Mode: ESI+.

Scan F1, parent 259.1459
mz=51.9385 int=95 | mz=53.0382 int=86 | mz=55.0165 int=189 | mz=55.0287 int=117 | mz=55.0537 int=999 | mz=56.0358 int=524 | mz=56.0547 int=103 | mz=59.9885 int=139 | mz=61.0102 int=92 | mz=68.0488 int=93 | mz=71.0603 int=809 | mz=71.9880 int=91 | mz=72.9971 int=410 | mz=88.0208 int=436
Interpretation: Candidate ion formulas, none certain: C12H23N2O2S+ (81% of fragment height). The first would be C12H22N2O2S as [M+H]+. If C12H23N2O2S+: peaks explained: 88.0208 C3H6NS+, 71.0603 C3H7N2+, 68.0488 C4H6N+, 61.0102 C2H5S+, 59.9885 CH2NS+, 55.0537 C4H7+, 55.0287 C2H3N2+, 55.0165 C3H3O+, 53.0382 C4H5+. tR 1.1 min.

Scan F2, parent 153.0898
mz=50.0132 int=437 | mz=51.0214 int=999 [C4H3+] | mz=52.0284 int=377 | mz=53.0391 int=383 [C4H5+] | mz=55.0152 int=82 | mz=56.0493 int=280 | mz=62.0133 int=234 | mz=65.0372 int=330 [C5H5+ (loss of C4H8O2)] | mz=66.0474 int=261 | mz=70.0598 int=140 | mz=78.0423 int=184 | mz=92.0549 int=350
Interpretation: C9H13O2+; most likely C9H12O2 as [M+H]+. No structure assigned. (p = 0.88). tR 1.2 min.
Chance of each structure for C9H12O2 [M+H]+: Cumene hydroperoxide, CC(C)(OO)c1ccccc1, p=26% | nona-1,8-diyne-3,7-diol, C#CC(O)CCCC(O)C#C, p=4% | not listed, p=70%

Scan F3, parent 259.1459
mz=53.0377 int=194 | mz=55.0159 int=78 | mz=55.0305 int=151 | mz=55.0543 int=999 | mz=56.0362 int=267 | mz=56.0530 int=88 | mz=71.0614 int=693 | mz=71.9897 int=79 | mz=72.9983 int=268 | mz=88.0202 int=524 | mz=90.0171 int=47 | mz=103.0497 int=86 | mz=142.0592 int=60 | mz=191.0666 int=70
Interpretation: Candidate ion formulas, none certain: C12H23N2O2S+ (73% of fragment height). Low-mass fragments fit 71.0614 C3H7N2+, 55.0543 C4H7+, 55.0305 C2H3N2+. tR 1.2 min.

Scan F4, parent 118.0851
mz=50.0142 int=351 | mz=51.0222 int=999 [C4H3+ (loss of CH9NO2)] | mz=57.0443 int=60 | mz=58.0643 int=269 [C3H8N+ (loss of C2H4O2)] | mz=62.0137 int=153 | mz=63.0202 int=547 | mz=64.0252 int=98 | mz=85.0094 int=330 | mz=86.0102 int=68
Interpretation: Ion formula probably C5H12NO2+. (p = 0.67). tR 1.2 min.

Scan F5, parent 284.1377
mz=70.0644 int=131 [C4H8N+] | mz=77.0371 int=999 [C6H5+] | mz=78.0403 int=44 | mz=98.0436 int=59 | mz=103.0533 int=747 [C8H7+] | mz=104.0592 int=115 | mz=117.0565 int=74 | mz=128.0478 int=107 [C9H6N+] | mz=130.0628 int=645 | mz=131.0652 int=84 | mz=138.0051 int=44
Interpretation: Likely cyclo(L-Trp-L-Pro), O=C1NC(Cc2c[nH]c3ccccc23)C(=O)N2CCCC12 or a close isomer (C16H17N3O2, [M+H]+). (p = 0.81). tR 1.2 min.
Chance of each structure for C16H17N3O2 [M+H]+: cyclo(L-Trp-L-Pro), O=C1NC(Cc2c[nH]c3ccccc23)C(=O)N2CCCC12, p=81% | not listed, p=19%

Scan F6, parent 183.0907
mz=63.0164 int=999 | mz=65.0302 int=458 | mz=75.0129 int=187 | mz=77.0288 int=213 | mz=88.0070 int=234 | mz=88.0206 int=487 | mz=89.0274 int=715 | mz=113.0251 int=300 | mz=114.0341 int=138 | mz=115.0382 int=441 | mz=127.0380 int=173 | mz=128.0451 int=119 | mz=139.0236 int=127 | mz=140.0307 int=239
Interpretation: Ion formula probably C12H11N2+. A better scan would help confirm this. Much of the strong signal is not assigned to this ion. tR 1.1 min.

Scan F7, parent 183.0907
mz=51.0225 int=212 [C4H3+] | mz=55.0537 int=310 [C4H7+] | mz=58.0267 int=294 | mz=63.0228 int=999 [C5H3+] | mz=65.0380 int=371 [C5H5+] | mz=75.0223 int=200 | mz=77.0392 int=289 [C6H5+] | mz=89.0363 int=858 | mz=113.0343 int=410 | mz=114.0443 int=234 | mz=115.0532 int=493 [C9H7+ (loss of C3H4N2)] | mz=127.0542 int=184 [C10H7+ (loss of C2H4N2)] | mz=139.0384 int=177 | mz=140.0487 int=273 [C10H6N+ (loss of C2H5N)]
Interpretation: Tentatively Harman, Cc1nccc2c1[nH]c1ccccc12 (C12H10N2, [M+H]+). (p = 0.51). tR 1.1 min.
Chance of each structure for C12H10N2 [M+H]+: Harman, Cc1nccc2c1[nH]c1ccccc12, p=51% | Marinoquinoline A, Cc1nc2ccccc2c2cc[nH]c12, p=3% | not listed, p=46%

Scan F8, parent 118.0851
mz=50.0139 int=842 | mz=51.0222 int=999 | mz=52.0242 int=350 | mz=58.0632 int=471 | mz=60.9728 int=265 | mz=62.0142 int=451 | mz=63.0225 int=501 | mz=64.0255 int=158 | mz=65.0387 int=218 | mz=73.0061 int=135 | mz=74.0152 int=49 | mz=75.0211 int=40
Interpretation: Ion formula probably C5H12NO2+. tR 1.2 min.

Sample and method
Source: Antarctic bacteria
Instrument: Agilent QTOF
Medium: CGA
Data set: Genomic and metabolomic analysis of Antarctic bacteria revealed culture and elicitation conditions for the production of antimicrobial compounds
